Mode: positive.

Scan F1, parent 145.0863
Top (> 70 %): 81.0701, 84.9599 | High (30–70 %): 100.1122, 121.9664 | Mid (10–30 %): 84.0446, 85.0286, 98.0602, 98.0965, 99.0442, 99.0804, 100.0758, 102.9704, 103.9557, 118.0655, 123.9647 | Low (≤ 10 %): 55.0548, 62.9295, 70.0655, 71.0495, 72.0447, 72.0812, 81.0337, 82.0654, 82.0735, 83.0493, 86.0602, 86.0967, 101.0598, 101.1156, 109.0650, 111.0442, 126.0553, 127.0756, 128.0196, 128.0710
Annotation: Likely formula C7H12O3 ([M+H]+, ion C7H13O3+). Some main peaks are unassigned, so the spectrum may be mixed. tR 105 s.

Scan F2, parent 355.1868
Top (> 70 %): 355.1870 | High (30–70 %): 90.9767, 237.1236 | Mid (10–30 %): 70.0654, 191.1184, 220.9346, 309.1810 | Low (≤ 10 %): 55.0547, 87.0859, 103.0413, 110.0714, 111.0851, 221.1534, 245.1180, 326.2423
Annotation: Ion formula probably C17H27N2O6+. Confidence 0.73. tR 107 s.
Assigned peaks: m/z 55.0547 C4H7+; m/z 70.0654 C4H8N+; m/z 103.0413 C7H5N+•; m/z 191.1184 C11H15N2O+ loss of C6H12O5; m/z 221.1534 C14H21O2+ loss of C3H6N2O4; m/z 237.1236 C12H17N2O3+ loss of C5H10O3; m/z 245.1180 C15H17O3+ loss of C2H10N2O3; m/z 309.1810 C16H25N2O4+ loss of CH2O2; m/z 355.1870 precursor
Candidates for C17H26N2O6 [M+H]+, with the chance of each: CC(C)CC1C(=O)N2CCCC2C2(O)OC(C(=O)O)(C(C)C)C(=O)N12 (0.45); CC(C)(C)OC(=O)N1CCN(C(=O)C2C3CCC(O3)C2C(=O)O)CC1 (0.10); not listed (0.45)

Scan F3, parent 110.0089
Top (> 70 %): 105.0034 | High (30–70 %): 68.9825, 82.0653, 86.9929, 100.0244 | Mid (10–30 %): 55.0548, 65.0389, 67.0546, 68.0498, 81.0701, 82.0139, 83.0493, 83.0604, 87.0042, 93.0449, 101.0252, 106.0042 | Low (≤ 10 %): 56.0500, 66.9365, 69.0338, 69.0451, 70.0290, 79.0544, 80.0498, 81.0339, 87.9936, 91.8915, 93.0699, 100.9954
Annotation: Likely magnesium adduct ion: MgC3H4NO2+. Confidence 0.79. tR 109 s.

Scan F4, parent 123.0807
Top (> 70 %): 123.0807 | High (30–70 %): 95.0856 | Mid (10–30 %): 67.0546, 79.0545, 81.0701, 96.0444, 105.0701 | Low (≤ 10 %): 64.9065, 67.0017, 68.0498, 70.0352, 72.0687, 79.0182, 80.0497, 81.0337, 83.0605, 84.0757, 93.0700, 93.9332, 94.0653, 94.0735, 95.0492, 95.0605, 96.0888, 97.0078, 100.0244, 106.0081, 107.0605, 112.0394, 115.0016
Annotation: Likely formula C8H10O ([M+H]+, ion C8H11O+). Confidence 0.81. tR 108 s.
Assigned peaks: m/z 67.0546 C5H7+ loss of C3H4O; m/z 79.0182 C5H3O+ loss of C3H8; m/z 79.0545 C6H7+ loss of C2H4O; m/z 81.0337 C5H5O+ loss of C3H6; m/z 81.0701 C6H9+ loss of C2H2O; m/z 93.0700 C7H9+ loss of CH2O; m/z 95.0492 C6H7O+ loss of C2H4; m/z 95.0856 C7H11+ loss of CO; m/z 105.0701 C8H9+ loss of H2O; m/z 123.0807 precursor

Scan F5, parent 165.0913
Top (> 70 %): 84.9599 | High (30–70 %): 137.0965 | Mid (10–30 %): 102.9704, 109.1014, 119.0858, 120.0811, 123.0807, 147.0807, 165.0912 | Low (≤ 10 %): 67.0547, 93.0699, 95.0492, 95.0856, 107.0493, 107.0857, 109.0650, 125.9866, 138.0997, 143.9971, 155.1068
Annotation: Losses from the precursor: H2O to 147.0807, CO to 137.0965, C2H2O to 123.0807, CH2O2 to 119.0858. Low-mass fragments fit 137.0965 C9H13O+, 123.0807 C8H11O+, 120.0811 C8H10N+, 119.0858 C9H11+, 109.1014 C8H13+, 109.0650 C7H9O+, 107.0857 C8H11+, 107.0493 C7H7O+, 95.0856 C7H11+, 93.0699 C7H9+. Often a marker: 120.0811 (phenylalanine immonium); isomers are possible. Formula: undetermined. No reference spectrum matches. tR 111 s.

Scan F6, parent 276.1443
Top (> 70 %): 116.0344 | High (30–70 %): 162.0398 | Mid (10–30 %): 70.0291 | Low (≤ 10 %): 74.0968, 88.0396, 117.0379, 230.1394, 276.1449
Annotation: Ion formula probably C12H22NO6+. Confidence 0.69. tR 110 s.
Assigned peaks: m/z 70.0291 C3H4NO+; m/z 74.0968 C4H12N+; m/z 88.0396 C3H6NO2+ loss of C9H16O4; m/z 116.0344 C4H6NO3+ loss of C8H16O3; m/z 162.0398 C5H8NO5+ loss of C7H14O; m/z 230.1394 C11H20NO4+ loss of CH2O2; m/z 276.1449 precursor

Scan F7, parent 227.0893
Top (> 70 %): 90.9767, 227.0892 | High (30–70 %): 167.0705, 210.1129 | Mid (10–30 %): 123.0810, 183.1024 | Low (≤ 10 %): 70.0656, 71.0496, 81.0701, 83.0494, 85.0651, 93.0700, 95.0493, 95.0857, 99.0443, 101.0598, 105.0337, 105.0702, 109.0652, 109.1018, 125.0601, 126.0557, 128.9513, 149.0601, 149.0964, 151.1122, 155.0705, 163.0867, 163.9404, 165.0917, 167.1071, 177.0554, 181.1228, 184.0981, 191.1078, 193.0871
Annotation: Ion formula C9H16NaO5+; adduct and structure open. This ion alone may not settle the call. tR 109 s.

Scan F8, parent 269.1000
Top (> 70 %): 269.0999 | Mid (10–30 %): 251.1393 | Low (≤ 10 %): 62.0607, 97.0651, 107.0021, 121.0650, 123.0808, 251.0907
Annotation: Ion formula probably C11H18NaO6+. tR 111 s.

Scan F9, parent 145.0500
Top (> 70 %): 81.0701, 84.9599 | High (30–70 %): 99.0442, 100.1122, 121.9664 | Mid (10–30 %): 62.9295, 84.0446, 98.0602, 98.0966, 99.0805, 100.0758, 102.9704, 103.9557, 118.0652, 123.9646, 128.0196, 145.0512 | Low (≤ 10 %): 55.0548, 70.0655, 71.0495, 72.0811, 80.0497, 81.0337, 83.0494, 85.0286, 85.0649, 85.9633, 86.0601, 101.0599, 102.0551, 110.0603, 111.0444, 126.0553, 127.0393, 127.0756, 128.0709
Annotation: Ion formula C6H9O4+; adduct and structure open. Some main peaks are unassigned, so the spectrum may be mixed. tR 105 s.

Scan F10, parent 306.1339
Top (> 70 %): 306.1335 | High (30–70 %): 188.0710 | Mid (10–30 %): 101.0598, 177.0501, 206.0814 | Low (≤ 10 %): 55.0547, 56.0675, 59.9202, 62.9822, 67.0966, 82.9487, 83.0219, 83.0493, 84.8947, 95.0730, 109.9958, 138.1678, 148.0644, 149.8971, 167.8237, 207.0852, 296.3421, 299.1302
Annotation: Likely formula C16H19NO5 ([M+H]+, ion C16H20NO5+). Confidence 0.72. tR 106 s.
Assigned peaks: m/z 55.0547 C4H7+; m/z 83.0493 C5H7O+; m/z 101.0598 C5H9O2+; m/z 188.0710 C11H10NO2+ loss of C5H10O3; m/z 206.0814 C11H12NO3+ loss of C5H8O2; m/z 306.1335 precursor

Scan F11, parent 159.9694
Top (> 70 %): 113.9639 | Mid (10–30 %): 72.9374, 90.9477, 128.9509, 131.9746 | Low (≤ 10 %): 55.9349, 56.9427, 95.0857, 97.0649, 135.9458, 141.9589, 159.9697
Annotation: Likely inorganic or metal-containing ion. Confidence 0.80. tR 107 s.

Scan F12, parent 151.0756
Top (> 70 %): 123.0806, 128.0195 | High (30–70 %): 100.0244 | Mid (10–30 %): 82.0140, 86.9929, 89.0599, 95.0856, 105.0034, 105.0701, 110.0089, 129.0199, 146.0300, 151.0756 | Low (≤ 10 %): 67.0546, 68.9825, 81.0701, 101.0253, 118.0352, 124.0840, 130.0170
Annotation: Ion formula C9H11O2+; adduct and structure open. Some main peaks are unassigned, so the spectrum may be mixed. tR 109 s.

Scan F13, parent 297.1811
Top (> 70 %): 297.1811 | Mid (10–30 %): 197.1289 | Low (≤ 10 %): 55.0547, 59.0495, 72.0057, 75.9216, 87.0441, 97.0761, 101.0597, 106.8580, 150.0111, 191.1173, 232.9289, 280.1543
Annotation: Ion formula C15H25N2O4+; adduct and structure open. Class: Carboxylic acids and derivatives. A better scan would help confirm this. Confidence 0.97. tR 104 s.
Assigned peaks: m/z 55.0547 C4H7+; m/z 59.0495 C3H7O+; m/z 87.0441 C4H7O2+; m/z 97.0761 C5H9N2+; m/z 101.0597 C5H9O2+ loss of C10H16N2O2; m/z 191.1173 C11H15N2O+ loss of C4H10O3; m/z 197.1289 C10H17N2O2+ loss of C5H8O2; m/z 280.1543 C15H22NO4+ loss of NH3; m/z 297.1811 precursor
Candidates for C15H24N2O4 [M+H]+, with the chance of each: CCCC(=O)NC(CCCCNCc1ccco1)C(=O)O (in silico) (0.12); not listed (0.88)

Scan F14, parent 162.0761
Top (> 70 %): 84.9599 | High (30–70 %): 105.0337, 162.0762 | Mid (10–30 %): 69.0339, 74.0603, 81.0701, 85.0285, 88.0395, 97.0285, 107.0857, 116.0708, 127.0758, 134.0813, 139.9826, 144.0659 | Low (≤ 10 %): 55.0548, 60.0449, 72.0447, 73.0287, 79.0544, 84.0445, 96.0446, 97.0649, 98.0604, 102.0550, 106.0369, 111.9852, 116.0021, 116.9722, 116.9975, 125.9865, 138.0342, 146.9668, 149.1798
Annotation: Ion formula C6H12NO4+; adduct and structure open. tR 105 s.

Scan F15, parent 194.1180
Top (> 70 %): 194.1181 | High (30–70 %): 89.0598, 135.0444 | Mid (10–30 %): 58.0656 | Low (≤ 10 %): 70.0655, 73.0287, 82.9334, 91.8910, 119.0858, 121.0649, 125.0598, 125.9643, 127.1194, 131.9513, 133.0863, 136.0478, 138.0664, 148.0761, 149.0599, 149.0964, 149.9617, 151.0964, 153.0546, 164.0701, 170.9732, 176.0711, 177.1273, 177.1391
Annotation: Ion formula probably C11H16NO2+. Confidence 0.66. tR 106 s.
Assigned peaks: m/z 58.0656 C3H8N+ loss of C8H8O2; m/z 70.0655 C4H8N+ loss of C7H8O2; m/z 73.0287 C3H5O2+ loss of C8H11N; m/z 119.0858 C9H11+ loss of C2H5NO2; m/z 121.0649 C8H9O+ loss of C3H7NO; m/z 125.0598 C7H9O2+ loss of C4H7N; m/z 135.0444 C8H7O2+ loss of C3H9N; m/z 148.0761 C9H10NO+ loss of C2H6O; m/z 149.0599 C9H9O2+ loss of C2H7N; m/z 149.0964 C10H13O+ loss of CH3NO; m/z 164.0701 C9H10NO2+ loss of C2H6; m/z 194.1181 precursor
Candidates for C11H16NO2 [M]+, with the chance of each: (3-carboxyphenyl)methyl-trimethylazanium, C[N+](C)(C)Cc1cccc(C(=O)O)c1 (0.30); (4-carboxyphenyl)methyl-trimethylazanium, C[N+](C)(C)Cc1ccc(C(=O)O)cc1 (0.05); not listed (0.65)

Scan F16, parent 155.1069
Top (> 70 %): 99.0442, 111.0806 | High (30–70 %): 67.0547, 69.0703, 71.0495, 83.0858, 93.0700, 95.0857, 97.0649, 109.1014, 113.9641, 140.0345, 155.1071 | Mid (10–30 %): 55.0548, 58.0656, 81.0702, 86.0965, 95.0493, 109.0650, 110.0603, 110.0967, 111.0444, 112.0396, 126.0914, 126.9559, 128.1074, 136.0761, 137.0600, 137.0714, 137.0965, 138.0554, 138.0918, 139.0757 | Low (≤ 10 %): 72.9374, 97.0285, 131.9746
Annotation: Losses from the precursor: H2O to 137.0965, CH2O2 to 109.1014, C4H8 to 99.0442, C2H4O2 to 95.0857. Low-mass fragments fit 137.0965 C9H13O+, 126.0914 C7H12NO+, 111.0806 C7H11O+, 111.0444 C6H7O2+, 110.0967 C7H12N+, 110.0603 C6H8NO+, 109.1014 C8H13+, 109.0650 C7H9O+, 99.0442 C5H7O2+, 97.0649 C6H9O+, 97.0285 C5H5O2+, 95.0857 C7H11+, 95.0493 C6H7O+, 93.0700 C7H9+, 86.0965 C5H12N+, 83.0858 C6H11+, 81.0702 C6H9+, 71.0495 C4H7O+, 69.0703 C5H9+, 67.0547 C5H7+, 55.0548 C4H7+. Often a marker: 86.0965 (leucine or isoleucine immonium); isomers are possible. Formula: undetermined. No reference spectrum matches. tR 111 s.

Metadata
Source: Homo sapiens
Mass spectrometer: Q Exactive
Study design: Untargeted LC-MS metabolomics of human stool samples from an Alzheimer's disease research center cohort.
Material: stool
Dataset: U19 Stanford ADRC Samples
Tags: metabolomics, stool samples
MassIVE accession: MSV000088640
